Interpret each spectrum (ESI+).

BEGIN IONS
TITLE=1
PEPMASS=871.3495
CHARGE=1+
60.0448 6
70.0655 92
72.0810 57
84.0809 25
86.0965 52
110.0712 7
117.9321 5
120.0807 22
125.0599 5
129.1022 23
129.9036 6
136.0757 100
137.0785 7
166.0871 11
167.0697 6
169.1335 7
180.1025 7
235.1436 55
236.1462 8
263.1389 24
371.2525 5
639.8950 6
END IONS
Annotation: Fragments with one fitting formula: 166.0871 C9H12NO2+, 120.0807 C8H10N+, 86.0965 C5H12N+, 84.0809 C5H10N+, 72.0810 C4H10N+, 70.0655 C4H8N+, 60.0448 C2H6NO+. Commonly read as 120.0807 (phenylalanine immonium), 86.0965 (leucine or isoleucine immonium), 84.0809 (lysine or pipecolate immonium), though other structures fit. Observed at 3.5 min.

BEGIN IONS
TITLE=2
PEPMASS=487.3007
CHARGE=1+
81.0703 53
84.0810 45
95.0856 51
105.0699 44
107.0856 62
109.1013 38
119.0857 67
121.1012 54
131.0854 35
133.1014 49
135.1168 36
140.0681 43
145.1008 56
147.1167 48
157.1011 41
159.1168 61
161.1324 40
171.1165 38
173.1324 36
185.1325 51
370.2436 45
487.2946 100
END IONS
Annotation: Fragments with one fitting formula: 173.1324 C13H17+, 171.1165 C13H15+, 161.1324 C12H17+, 159.1168 C12H15+, 157.1011 C12H13+, 147.1167 C11H15+, 145.1008 C11H13+, 135.1168 C10H15+, 133.1014 C10H13+, 131.0854 C10H11+, 121.1012 C9H13+, 119.0857 C9H11+, 109.1013 C8H13+, 107.0856 C8H11+, 105.0699 C8H9+, 95.0856 C7H11+, 84.0810 C5H10N+, 81.0703 C6H9+. Commonly read as 84.0810 (lysine or pipecolate immonium), though other structures fit. Ranked ion formulas (unconfirmed): C24H43N2O8+ (score 0.19, explains 95%). Observed at 3.4 min.

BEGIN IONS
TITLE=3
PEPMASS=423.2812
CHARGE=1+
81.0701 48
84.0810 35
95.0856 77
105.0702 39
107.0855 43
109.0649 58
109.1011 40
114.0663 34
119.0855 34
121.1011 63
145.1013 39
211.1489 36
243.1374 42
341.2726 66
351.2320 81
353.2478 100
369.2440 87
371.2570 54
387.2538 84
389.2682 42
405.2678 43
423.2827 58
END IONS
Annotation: Fragments with one fitting formula: 145.1013 C11H13+, 121.1011 C9H13+, 119.0855 C9H11+, 109.1011 C8H13+, 107.0855 C8H11+, 105.0702 C8H9+, 95.0856 C7H11+, 84.0810 C5H10N+, 81.0701 C6H9+. Commonly read as 84.0810 (lysine or pipecolate immonium), though other structures fit. Observed at 3.5 min.

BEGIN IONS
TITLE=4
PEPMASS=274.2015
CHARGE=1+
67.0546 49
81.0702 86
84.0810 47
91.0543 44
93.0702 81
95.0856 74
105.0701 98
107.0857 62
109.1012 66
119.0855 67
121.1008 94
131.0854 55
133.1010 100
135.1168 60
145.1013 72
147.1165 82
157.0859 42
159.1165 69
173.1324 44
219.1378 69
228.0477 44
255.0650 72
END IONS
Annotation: Tentative composition C14H28NO4+. (p = 0.78). Observed at 3.5 min.
Annotated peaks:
67.0546 C5H7+
81.0702 C6H9+
91.0543 C7H7+
93.0702 C7H9+
95.0856 C7H11+
105.0701 C8H9+
107.0857 C8H11+
109.1012 C8H13+
119.0855 C9H11+
121.1008 C9H13+
131.0854 C10H11+
133.1010 C10H13+
135.1168 C10H15+
145.1013 C11H13+
147.1165 C11H15+
157.0859 C8H13O3+
159.1165 C12H15+
173.1324 C13H17+

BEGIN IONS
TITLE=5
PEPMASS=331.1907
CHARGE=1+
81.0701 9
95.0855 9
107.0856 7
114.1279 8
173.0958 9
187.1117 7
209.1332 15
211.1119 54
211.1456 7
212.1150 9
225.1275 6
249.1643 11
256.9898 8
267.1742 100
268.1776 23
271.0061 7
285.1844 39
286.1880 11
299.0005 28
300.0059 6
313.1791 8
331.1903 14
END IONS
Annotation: [M+H]+ of C20H26O4; a weak lead is 15-Hydroxy-7-oxodehydroabietic acid, CC(C)(O)c1ccc2c(c1)C(=O)CC1C(C)(C(=O)O)CCCC21C or something close to it. (p = 0.65). Observed at 3.4 min.
Possible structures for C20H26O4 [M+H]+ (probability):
15-Hydroxy-7-oxodehydroabietic acid, CC(C)(O)c1ccc2c(c1)C(=O)CC1C(C)(C(=O)O)CCCC21C: 0.12
C=C(CO)c1ccc2c(c1)C(O)CC1C(C)(C(=O)O)CCCC21C: 0.12
other: 0.76
Annotated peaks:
81.0701 C6H9+
95.0855 C7H11+
107.0856 C8H11+
173.0958 C12H13O+
187.1117 C13H15O+
209.1332 C16H17+
211.1119 C15H15O+
225.1275 C16H17O+
249.1643 C19H21+ (loss of CH6O4)
267.1742 C19H23O+ (loss of CH2O2 + H2O)
285.1844 C19H25O2+ (loss of CH2O2)
313.1791 C20H25O3+ (loss of H2O)
331.1903 C20H27O4+ (precursor)

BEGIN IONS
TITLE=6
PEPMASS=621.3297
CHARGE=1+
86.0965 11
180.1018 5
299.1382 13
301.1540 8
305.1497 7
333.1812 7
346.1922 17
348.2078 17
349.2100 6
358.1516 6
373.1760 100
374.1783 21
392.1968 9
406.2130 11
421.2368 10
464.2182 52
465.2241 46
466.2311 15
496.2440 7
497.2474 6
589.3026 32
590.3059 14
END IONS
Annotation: Tentative composition C34H45N4O7+. (p = 0.74). Observed at 3.4 min.
Annotated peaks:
86.0965 C5H12N+
180.1018 C10H14NO2+
299.1382 C17H19N2O3+
301.1540 C17H21N2O3+
305.1497 C16H21N2O4+
333.1812 C18H25N2O4+
346.1922 C22H24N3O+
348.2078 C22H26N3O+
373.1760 C20H25N2O5+
392.1968 C23H26N3O3+
406.2130 C24H28N3O3+
421.2368 C27H33O4+
464.2182 C26H30N3O5+
465.2241 C26H31N3O5+•
466.2311 C26H32N3O5+
496.2440 C27H34N3O6+
589.3026 C33H41N4O6+ (loss of CH4O)

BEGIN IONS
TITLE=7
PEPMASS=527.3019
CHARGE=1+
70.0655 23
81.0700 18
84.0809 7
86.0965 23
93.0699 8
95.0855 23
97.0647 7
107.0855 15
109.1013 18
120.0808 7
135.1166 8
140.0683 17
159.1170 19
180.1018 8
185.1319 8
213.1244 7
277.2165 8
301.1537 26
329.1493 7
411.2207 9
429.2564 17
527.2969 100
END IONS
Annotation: Fragments with one fitting formula: 159.1170 C12H15+, 135.1166 C10H15+, 120.0808 C8H10N+, 109.1013 C8H13+, 107.0855 C8H11+, 95.0855 C7H11+, 93.0699 C7H9+, 86.0965 C5H12N+, 84.0809 C5H10N+, 81.0700 C6H9+, 70.0655 C4H8N+. Commonly read as 120.0808 (phenylalanine immonium), 86.0965 (leucine or isoleucine immonium), 84.0809 (lysine or pipecolate immonium), though other structures fit. Observed at 3.4 min.

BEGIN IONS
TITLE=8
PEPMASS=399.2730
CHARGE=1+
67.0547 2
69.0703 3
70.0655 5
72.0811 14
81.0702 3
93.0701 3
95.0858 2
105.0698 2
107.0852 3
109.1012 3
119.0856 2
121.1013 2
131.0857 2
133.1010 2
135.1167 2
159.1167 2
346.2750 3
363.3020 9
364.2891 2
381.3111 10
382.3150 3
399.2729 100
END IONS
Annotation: Fragments with one fitting formula: 159.1167 C12H15+, 135.1167 C10H15+, 133.1010 C10H13+, 131.0857 C10H11+, 121.1013 C9H13+, 119.0856 C9H11+, 109.1012 C8H13+, 107.0852 C8H11+, 105.0698 C8H9+, 95.0858 C7H11+, 93.0701 C7H9+, 81.0702 C6H9+, 72.0811 C4H10N+, 70.0655 C4H8N+, 69.0703 C5H9+, 67.0547 C5H7+. Commonly read as 70.0655 (proline immonium), though other structures fit. Observed at 3.5 min.

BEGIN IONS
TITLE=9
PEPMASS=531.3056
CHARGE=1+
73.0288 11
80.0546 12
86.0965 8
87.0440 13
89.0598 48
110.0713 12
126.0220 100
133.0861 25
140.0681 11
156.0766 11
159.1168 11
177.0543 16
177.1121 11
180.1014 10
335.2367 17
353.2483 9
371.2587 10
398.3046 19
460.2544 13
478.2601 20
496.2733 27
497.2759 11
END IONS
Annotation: Likely formula C26H43NO7S ([M+NH4]+, ion C26H47N2O7S+). (p = 0.89). Observed at 3.3 min.
Possible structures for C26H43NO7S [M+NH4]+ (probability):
7-oxo-taurodeoxycholate, CC(CCC(=O)NCCS(=O)(=O)O)C1CCC2C3C(=O)CC4CC(O)CCC4(C)C3CC(O)C12C: 0.09
CC(CCC(=O)NCCS(=O)(=O)O)C1CCC2C3C(=O)C(O)C4CC(O)CCC4(C)C3CCC12C (in silico): 0.05
other: 0.86
Annotated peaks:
73.0288 C3H5O2+
86.0965 C5H12N+
87.0440 C4H7O2+
126.0220 C2H8NO3S+
159.1168 C12H15+
177.0543 C10H9O3+
180.1014 C10H14NO2+
371.2587 C24H35O3+
460.2544 C26H38NO4S+ (loss of H9NO3)
478.2601 C26H40NO5S+ (loss of 2 H2O + NH3)
496.2733 C26H42NO6S+ (loss of H2O + NH3)

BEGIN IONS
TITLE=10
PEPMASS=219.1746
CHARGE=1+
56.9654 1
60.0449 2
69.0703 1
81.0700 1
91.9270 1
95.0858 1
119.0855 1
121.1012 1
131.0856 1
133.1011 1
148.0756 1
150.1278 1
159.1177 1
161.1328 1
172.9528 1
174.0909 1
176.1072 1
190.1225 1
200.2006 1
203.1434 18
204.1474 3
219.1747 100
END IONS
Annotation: Likely formula C15H22O ([M+H]+, ion C15H23O+). (p = 0.89). Observed at 3.5 min.
Possible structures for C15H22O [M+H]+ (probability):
3,5-Di-tert-butylbenzaldehyde, CC(C)(C)c1cc(C=O)cc(C(C)(C)C)c1: 0.26
other: 0.74
Annotated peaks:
81.0700 C6H9+
119.0855 C9H11+
121.1012 C9H13+ (loss of C6H10O)
159.1177 C12H15+ (loss of C3H8O)
161.1328 C12H17+ (loss of C3H6O)
203.1434 C14H19O+ (loss of CH4)
219.1747 C15H23O+ (precursor)

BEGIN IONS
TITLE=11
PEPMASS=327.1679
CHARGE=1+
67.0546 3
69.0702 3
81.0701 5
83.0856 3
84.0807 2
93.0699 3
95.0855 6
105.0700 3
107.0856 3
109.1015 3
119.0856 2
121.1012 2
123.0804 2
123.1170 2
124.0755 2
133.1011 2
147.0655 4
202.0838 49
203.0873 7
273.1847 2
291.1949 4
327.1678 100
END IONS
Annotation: Fragments with one fitting formula: 109.1015 C8H13+, 107.0856 C8H11+, 105.0700 C8H9+, 95.0855 C7H11+, 93.0699 C7H9+, 83.0856 C6H11+, 81.0701 C6H9+, 69.0702 C5H9+, 67.0546 C5H7+. Observed at 3.4 min.

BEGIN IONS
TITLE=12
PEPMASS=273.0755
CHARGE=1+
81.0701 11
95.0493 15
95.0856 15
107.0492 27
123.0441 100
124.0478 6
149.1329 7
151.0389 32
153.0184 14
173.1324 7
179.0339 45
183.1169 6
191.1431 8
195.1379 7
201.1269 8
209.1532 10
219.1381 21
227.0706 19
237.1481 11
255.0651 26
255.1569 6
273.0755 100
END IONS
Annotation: [M+H]+ of C15H12O5; a weak lead is BIDD:ER0071, O=C1c2c(O)cc(O)cc2OCC1c1ccc(O)cc1 or something close to it. (p = 0.51). Observed at 3.4 min.
Possible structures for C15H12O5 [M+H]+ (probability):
BIDD:ER0071, O=C1c2c(O)cc(O)cc2OCC1c1ccc(O)cc1: 0.34
6-Hydroxydihydrodaidzein, O=C1c2cc(O)c(O)cc2OCC1c1ccc(O)cc1: 0.19
6,7-dihydroxy-3-(4-hydroxyphenyl)-3,4-dihydrochromen-2-one, O=C1Oc2cc(O)c(O)cc2CC1c1ccc(O)cc1: 0.09
7,8-dihydroxy-3-(4-hydroxyphenyl)-3,4-dihydrochromen-2-one, O=C1Oc2c(ccc(O)c2O)CC1c1ccc(O)cc1: 0.07
8-Hydroxydihydrodaidzein, O=C1c2ccc(O)c(O)c2OCC1c1ccc(O)cc1: 0.07
other: 0.24
Annotated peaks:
95.0493 C6H7O+
107.0492 C7H7O+
123.0441 C7H7O2+
151.0389 C8H7O3+
153.0184 C7H5O4+
179.0339 C9H7O4+ (loss of C6H6O)
227.0706 C14H11O3+ (loss of CH2O2)
255.0651 C15H11O4+ (loss of H2O)
273.0755 C15H13O5+ (precursor)

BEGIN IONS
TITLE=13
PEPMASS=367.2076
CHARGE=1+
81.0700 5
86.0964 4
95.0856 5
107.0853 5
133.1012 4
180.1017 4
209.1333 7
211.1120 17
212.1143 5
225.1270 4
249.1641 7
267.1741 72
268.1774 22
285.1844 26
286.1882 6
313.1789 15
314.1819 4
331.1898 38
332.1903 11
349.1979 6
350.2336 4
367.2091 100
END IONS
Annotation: Tentative composition C18H32NaO6+. This scan alone may not settle the call. Observed at 3.4 min.

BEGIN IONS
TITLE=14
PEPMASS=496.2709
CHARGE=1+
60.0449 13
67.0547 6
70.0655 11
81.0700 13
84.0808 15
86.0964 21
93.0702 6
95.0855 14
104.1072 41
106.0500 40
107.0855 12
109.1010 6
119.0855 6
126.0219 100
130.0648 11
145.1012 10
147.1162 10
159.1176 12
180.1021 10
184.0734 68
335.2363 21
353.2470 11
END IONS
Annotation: Fragments with one fitting formula: 159.1176 C12H15+, 147.1162 C11H15+, 145.1012 C11H13+, 130.0648 C9H8N+, 119.0855 C9H11+, 109.1010 C8H13+, 107.0855 C8H11+, 106.0500 C3H8NO3+, 104.1072 C5H14NO+, 95.0855 C7H11+, 93.0702 C7H9+, 86.0964 C5H12N+, 84.0808 C5H10N+, 81.0700 C6H9+, 70.0655 C4H8N+, 67.0547 C5H7+, 60.0449 C2H6NO+. Commonly read as 104.1072 (choline), 84.0808 (lysine or pipecolate immonium), though other structures fit. Ranked ion formulas (unconfirmed): C26H42NO6S+ (score 0.36, explains 100%). Observed at 3.4 min.

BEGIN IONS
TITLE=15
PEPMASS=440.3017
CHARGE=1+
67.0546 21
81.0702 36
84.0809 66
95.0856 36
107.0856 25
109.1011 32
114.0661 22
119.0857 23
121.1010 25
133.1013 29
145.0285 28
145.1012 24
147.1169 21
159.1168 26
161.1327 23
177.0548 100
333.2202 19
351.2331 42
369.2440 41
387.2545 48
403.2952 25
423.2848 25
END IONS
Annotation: Tentative composition C24H42NO6+. This scan alone may not settle the call. (p = 0.90). Observed at 3.5 min.
Annotated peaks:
67.0546 C5H7+
81.0702 C6H9+
95.0856 C7H11+
107.0856 C8H11+
109.1011 C8H13+
119.0857 C9H11+
121.1010 C9H13+
133.1013 C10H13+
145.0285 C9H5O2+
145.1012 C11H13+
147.1169 C11H15+
159.1168 C12H15+
161.1327 C12H17+
177.0548 C10H9O3+
351.2331 C24H31O2+ (loss of H11NO4)
369.2440 C24H33O3+ (loss of H9NO3)
387.2545 C24H35O4+ (loss of 2 H2O + NH3)

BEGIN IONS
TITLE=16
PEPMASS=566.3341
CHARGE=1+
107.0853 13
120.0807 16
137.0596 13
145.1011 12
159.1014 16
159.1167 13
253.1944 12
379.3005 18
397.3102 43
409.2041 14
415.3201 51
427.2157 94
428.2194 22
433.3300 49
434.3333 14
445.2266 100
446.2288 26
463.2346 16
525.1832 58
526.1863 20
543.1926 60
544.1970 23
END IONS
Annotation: The ion is C27H52NO9S+. This scan alone may not settle the call. Much of the strong signal is not assigned to this ion. Observed at 3.5 min.

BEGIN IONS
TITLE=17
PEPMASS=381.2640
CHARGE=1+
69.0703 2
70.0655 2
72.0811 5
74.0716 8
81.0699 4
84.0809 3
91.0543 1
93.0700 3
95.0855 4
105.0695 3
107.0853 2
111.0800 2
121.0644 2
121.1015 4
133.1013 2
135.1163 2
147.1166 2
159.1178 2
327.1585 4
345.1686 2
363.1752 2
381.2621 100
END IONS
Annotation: Fragments with one fitting formula: 159.1178 C12H15+, 147.1166 C11H15+, 135.1163 C10H15+, 133.1013 C10H13+, 121.1015 C9H13+, 107.0853 C8H11+, 105.0695 C8H9+, 95.0855 C7H11+, 93.0700 C7H9+, 91.0543 C7H7+, 84.0809 C5H10N+, 81.0699 C6H9+, 74.0716 C2H8N3+, 72.0811 C4H10N+, 70.0655 C4H8N+, 69.0703 C5H9+. Commonly read as 91.0543 (benzyl or tropylium), 84.0809 (lysine or pipecolate immonium), 70.0655 (proline immonium), though other structures fit. Observed at 3.5 min.

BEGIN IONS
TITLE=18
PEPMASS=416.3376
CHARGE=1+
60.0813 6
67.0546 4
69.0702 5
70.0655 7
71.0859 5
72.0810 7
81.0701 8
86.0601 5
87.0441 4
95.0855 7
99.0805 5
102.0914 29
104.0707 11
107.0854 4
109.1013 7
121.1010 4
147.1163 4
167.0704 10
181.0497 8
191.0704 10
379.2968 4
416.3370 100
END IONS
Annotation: Tentative composition C23H46NO5+. The call may need more than this one scan. (p = 0.57). Observed at 3.4 min.
Annotated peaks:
67.0546 C5H7+
69.0702 C5H9+
71.0859 C5H11+
81.0701 C6H9+
87.0441 C4H7O2+
95.0855 C7H11+
99.0805 C6H11O+
107.0854 C8H11+
109.1013 C8H13+
121.1010 C9H13+
147.1163 C11H15+
167.0704 C9H11O3+
416.3370 C23H46NO5+ (precursor)

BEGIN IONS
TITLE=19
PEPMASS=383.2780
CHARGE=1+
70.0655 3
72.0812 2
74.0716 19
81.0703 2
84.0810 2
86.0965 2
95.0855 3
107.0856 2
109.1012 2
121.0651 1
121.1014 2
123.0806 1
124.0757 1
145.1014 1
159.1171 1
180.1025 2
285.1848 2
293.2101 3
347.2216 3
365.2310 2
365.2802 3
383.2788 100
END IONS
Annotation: Fragments with one fitting formula: 159.1171 C12H15+, 145.1014 C11H13+, 121.1014 C9H13+, 121.0651 C8H9O+, 109.1012 C8H13+, 107.0856 C8H11+, 95.0855 C7H11+, 86.0965 C5H12N+, 84.0810 C5H10N+, 81.0703 C6H9+, 74.0716 C2H8N3+, 72.0812 C4H10N+, 70.0655 C4H8N+. Commonly read as 70.0655 (proline immonium), though other structures fit. Observed at 3.4 min.

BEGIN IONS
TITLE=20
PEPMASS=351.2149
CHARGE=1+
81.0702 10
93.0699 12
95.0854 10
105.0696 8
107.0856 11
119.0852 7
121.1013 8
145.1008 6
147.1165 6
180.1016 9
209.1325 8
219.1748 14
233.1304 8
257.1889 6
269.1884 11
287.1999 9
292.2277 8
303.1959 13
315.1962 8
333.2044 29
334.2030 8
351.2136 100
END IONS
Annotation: Mass differences fit H2O to 333.2044, CH2O2 + H2O to 287.1999. Fragments with one fitting formula: 147.1165 C11H15+, 145.1008 C11H13+, 121.1013 C9H13+, 119.0852 C9H11+, 107.0856 C8H11+, 105.0696 C8H9+, 95.0854 C7H11+, 93.0699 C7H9+, 81.0702 C6H9+. Observed at 3.4 min.

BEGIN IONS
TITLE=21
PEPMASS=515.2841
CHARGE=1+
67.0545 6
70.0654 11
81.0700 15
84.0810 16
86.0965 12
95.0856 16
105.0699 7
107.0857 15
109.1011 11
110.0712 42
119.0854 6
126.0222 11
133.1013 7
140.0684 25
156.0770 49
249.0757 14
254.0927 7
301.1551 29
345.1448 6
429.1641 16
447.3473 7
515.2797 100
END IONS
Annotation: Fragments with one fitting formula: 133.1013 C10H13+, 119.0854 C9H11+, 109.1011 C8H13+, 107.0857 C8H11+, 105.0699 C8H9+, 95.0856 C7H11+, 86.0965 C5H12N+, 84.0810 C5H10N+, 81.0700 C6H9+, 70.0654 C4H8N+, 67.0545 C5H7+. Commonly read as 86.0965 (leucine or isoleucine immonium), 84.0810 (lysine or pipecolate immonium), 70.0654 (proline immonium), though other structures fit. Observed at 3.4 min.

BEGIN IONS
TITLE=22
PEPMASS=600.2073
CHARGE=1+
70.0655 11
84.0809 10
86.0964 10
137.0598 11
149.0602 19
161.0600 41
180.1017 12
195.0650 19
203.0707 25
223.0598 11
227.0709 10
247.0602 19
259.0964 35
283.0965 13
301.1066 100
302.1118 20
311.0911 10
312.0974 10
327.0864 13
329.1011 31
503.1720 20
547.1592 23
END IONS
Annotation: Likely formula C30H30O12 ([M+NH4]+, ion C30H34NO12+). (p = 0.80). Observed at 3.4 min.
Annotated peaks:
137.0598 C8H9O2+
149.0602 C9H9O2+
161.0600 C10H9O2+
180.1017 C10H14NO2+
195.0650 C10H11O4+
203.0707 C12H11O3+
223.0598 C11H11O5+
227.0709 C14H11O3+
247.0602 C13H11O5+
259.0964 C15H15O4+
283.0965 C17H15O4+
301.1066 C17H17O5+
311.0911 C18H15O5+
312.0974 C18H16O5+•
327.0864 C18H15O6+
329.1011 C18H17O6+
503.1720 C29H27O8+ (loss of CH7NO4)
547.1592 C30H27O10+ (loss of 2 H2O + NH3)

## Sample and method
Organism or sample type: Mus musculus
MS platform: Q Exactive
Preparation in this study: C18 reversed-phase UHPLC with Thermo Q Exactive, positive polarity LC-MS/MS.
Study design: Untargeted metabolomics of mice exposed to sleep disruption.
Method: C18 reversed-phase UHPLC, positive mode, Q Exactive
Treatment: sleep disruption (group not specified)
Strain: C57BL/6N
Title: ONR MouseStudy
